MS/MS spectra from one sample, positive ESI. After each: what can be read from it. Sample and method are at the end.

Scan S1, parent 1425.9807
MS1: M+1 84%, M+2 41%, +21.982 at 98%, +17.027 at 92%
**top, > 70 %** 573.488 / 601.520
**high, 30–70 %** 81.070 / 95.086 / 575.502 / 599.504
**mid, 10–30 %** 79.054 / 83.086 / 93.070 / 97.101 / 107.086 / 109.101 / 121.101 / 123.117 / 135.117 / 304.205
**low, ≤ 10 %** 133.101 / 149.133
Ion formula C79H143O17P2+; adduct and structure open. Some main peaks are unassigned, so the spectrum may be mixed. It comes off at 9.2 min. Energy setting: 30.

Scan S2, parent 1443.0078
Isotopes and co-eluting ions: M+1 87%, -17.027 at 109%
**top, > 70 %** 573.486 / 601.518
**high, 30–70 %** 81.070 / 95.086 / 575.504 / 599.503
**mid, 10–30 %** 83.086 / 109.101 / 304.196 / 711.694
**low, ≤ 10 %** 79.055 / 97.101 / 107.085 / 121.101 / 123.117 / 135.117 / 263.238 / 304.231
Ion formula C79H146NO17P2+; adduct and structure open. Some main peaks are unassigned, so the spectrum may be mixed. It comes off at 9.2 min. Energy setting: 30.

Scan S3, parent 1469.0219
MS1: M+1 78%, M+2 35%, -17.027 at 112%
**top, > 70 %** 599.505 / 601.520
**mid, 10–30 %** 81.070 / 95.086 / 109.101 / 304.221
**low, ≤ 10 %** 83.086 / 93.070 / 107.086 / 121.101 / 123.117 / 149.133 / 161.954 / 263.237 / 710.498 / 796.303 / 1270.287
Ion formula C81H148NO17P2+; adduct and structure open. Some main peaks are unassigned, so the spectrum may be mixed. It comes off at 9.2 min. Energy setting: 30.

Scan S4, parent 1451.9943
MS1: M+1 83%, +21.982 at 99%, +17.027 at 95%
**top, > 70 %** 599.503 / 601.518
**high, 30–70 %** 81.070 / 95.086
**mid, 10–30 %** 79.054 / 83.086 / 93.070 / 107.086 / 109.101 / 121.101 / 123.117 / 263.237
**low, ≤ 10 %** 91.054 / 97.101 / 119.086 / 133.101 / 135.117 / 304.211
Tentative composition C81H145O17P2+. Confidence 0.80. It comes off at 9.2 min. Energy setting: 30.
Assigned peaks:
79.054: C6H7+
81.070: C6H9+
83.086: C6H11+
91.054: C7H7+
93.070: C7H9+
95.086: C7H11+
97.101: C7H13+
107.086: C8H11+
109.101: C8H13+
119.086: C9H11+
121.101: C9H13+
123.117: C9H15+
133.101: C10H13+
135.117: C10H15+
263.237: C18H31O+

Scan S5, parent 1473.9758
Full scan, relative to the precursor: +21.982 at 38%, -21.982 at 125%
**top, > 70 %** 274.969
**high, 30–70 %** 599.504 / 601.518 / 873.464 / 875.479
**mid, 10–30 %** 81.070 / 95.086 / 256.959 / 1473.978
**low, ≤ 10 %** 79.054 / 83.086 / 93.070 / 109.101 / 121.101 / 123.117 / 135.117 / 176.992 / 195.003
Probably CL 72:7, C81H144O17P2, as [M+Na]+. Confidence 0.74. It comes off at 9.2 min. Energy setting: 30.
Assigned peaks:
79.054: C6H7+
81.070: C6H9+
83.086: C6H11+
93.070: C7H9+
95.086: C7H11+
109.101: C8H13+
121.101: C9H13+
123.117: C9H15+
135.117: C10H15+
176.992: C3H7NaO5P+
195.003: C3H9NaO6P+
256.959: C3H8NaO8P2+
274.969: C3H10NaO9P2+
1473.978: C81H144NaO17P2+ precursor

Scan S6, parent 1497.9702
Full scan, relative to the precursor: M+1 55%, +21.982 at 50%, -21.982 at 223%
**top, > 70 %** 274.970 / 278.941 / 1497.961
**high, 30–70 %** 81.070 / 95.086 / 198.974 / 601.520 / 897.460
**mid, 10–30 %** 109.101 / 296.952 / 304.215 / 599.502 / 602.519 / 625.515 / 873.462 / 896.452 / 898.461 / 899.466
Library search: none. No formula scored well. Fragments with one fitting formula: 109.101 C8H13+, 95.086 C7H11+, 81.070 C6H9+. It comes off at 9.2 min. Energy setting: 30.

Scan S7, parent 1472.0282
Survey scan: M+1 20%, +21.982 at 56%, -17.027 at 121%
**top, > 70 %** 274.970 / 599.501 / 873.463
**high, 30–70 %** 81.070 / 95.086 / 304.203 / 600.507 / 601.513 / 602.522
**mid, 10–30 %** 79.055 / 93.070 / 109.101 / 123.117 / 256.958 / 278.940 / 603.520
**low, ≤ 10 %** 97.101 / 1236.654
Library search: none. No formula scored well. Fragments with one fitting formula: 123.117 C9H15+, 109.101 C8H13+, 97.101 C7H13+, 95.086 C7H11+, 93.070 C7H9+, 81.070 C6H9+, 79.055 C6H7+. It comes off at 9.2 min. Energy setting: 30.

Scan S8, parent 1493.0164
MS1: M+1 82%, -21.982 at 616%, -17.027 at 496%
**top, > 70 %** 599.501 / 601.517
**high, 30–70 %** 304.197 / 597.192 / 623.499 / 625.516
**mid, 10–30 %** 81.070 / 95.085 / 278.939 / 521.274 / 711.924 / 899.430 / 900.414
Tentative composition C83H148NO17P2+. This scan alone may not settle the call. Some main peaks are unassigned, so the spectrum may be mixed. It comes off at 9.2 min. Energy setting: 30.

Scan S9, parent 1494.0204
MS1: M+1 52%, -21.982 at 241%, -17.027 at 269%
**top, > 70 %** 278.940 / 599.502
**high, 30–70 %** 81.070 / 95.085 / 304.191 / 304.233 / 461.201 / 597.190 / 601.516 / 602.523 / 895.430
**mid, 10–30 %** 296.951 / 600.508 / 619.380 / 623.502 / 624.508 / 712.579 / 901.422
Tentative composition C83H148NO17P2+. The selected precursor is its M+1 isotope peak. It comes off at 9.2 min. Energy setting: 30.

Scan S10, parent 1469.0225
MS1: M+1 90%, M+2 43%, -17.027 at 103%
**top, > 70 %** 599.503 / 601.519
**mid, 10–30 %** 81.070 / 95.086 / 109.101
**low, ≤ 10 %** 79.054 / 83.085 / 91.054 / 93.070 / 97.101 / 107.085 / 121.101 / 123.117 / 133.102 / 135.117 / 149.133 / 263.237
Ion formula C81H148NO17P2+; adduct and structure open. Some main peaks are unassigned, so the spectrum may be mixed. It comes off at 9.2 min. Energy setting: 30.

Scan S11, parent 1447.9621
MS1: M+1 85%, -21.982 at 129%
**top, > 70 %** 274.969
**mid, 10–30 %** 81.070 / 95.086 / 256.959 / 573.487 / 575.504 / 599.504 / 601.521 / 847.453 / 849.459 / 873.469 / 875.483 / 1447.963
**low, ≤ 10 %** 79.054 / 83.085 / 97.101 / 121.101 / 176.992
Tentative composition C79H142NaO17P2+. Confidence 0.53. It comes off at 9.2 min. Energy setting: 30.
Assigned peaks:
79.054: C6H7+
81.070: C6H9+
83.085: C6H11+
95.086: C7H11+
97.101: C7H13+
121.101: C9H13+
176.992: C3H7NaO5P+
256.959: C3H8NaO8P2+
274.969: C3H10NaO9P2+
1447.963: C79H142NaO17P2+ precursor

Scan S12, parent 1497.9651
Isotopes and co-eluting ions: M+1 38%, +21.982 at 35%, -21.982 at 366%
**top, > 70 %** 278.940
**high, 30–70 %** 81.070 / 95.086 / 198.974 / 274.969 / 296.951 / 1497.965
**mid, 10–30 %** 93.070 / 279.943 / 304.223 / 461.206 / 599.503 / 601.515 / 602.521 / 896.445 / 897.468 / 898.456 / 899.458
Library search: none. No formula scored well. Fragments with one fitting formula: 95.086 C7H11+, 93.070 C7H9+, 81.070 C6H9+. It comes off at 9.2 min. Energy setting: 30.

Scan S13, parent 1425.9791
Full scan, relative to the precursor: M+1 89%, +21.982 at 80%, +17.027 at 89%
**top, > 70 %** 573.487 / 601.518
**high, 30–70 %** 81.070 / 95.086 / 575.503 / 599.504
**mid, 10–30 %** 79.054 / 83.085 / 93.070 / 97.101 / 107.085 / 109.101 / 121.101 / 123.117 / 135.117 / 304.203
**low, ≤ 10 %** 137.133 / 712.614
Ion formula C79H143O17P2+; adduct and structure open. Some main peaks are unassigned, so the spectrum may be mixed. It comes off at 9.2 min. Energy setting: 30.

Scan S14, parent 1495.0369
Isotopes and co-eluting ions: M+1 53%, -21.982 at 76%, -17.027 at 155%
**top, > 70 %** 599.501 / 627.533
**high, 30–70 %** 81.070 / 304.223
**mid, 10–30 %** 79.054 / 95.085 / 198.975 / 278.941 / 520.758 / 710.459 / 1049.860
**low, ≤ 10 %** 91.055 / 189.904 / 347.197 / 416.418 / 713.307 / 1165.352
Tentative composition C83H150NO17P2+. Some main peaks are unassigned, so the spectrum may be mixed. It comes off at 9.2 min. Energy setting: 30.

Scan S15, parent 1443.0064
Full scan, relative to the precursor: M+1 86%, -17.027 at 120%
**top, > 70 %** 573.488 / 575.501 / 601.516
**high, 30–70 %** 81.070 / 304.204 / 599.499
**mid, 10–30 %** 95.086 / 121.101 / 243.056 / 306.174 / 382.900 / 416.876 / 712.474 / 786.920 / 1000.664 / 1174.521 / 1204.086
Ion formula C79H146NO17P2+; adduct and structure open. This scan alone may not settle the call. Some main peaks are unassigned, so the spectrum may be mixed. It comes off at 9.3 min. Energy setting: 30.

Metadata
Sample origin: Homo sapiens
Mass spectrometer: Thermo Q Exactive HF hybrid Orbitrap
Method: reversed phase C18, positive mode
Material: iPSC-derived cardiomyocytes
Mass range: highmz
Treatment: fatty acid supplementation
Time: 6 days
Genotype: HADHA mutant
Study: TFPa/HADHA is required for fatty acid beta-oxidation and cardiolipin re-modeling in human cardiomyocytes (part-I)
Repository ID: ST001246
